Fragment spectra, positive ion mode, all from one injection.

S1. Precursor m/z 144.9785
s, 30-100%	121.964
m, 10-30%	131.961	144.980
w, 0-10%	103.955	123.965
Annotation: Likely inorganic or metal-containing ion. A better scan would help confirm this. Observed at 10.4 min.

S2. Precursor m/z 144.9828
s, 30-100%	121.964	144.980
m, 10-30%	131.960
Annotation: Best ion formula, uncertain: C5H2N2NaS+. A better scan would help confirm this. Much of the strong signal is not assigned to this ion. Observed at 10.4 min.

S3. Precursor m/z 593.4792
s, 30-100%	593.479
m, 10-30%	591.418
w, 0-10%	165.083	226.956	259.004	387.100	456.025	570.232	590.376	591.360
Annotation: Best ion formula, uncertain: C36H65O6+. A better scan would help confirm this. Observed at 10.3 min.

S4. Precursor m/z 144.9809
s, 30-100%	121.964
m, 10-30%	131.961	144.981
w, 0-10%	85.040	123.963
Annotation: Likely inorganic or metal-containing ion. Observed at 10.3 min.

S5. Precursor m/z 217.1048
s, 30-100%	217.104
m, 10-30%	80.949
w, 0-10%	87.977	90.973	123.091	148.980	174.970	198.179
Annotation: Likely inorganic or metal-containing ion. A better scan would help confirm this. Observed at 10.2 min.

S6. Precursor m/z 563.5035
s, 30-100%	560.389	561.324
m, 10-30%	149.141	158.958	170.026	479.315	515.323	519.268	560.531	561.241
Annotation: The ion is C36H67O4+. A better scan would help confirm this. Much of the strong signal is not assigned to this ion. Observed at 10.3 min.

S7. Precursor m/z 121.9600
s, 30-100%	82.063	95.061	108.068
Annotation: Likely inorganic or metal-containing ion. A better scan would help confirm this. Observed at 10.3 min.

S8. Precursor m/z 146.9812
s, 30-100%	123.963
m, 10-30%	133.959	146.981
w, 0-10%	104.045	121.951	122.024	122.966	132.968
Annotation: Likely inorganic or metal-containing ion. Observed at 10.4 min.

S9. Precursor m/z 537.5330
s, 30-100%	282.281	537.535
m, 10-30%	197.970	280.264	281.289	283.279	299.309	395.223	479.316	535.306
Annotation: Best ion formula, uncertain: C34H69N2O2+. A better scan would help confirm this. Observed at 10.5 min.

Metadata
Species: Homo sapiens
MS platform: maXis
Study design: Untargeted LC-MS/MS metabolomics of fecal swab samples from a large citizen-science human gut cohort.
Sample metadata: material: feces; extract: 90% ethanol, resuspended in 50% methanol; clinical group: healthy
Dataset: AmericanGut3K dataset
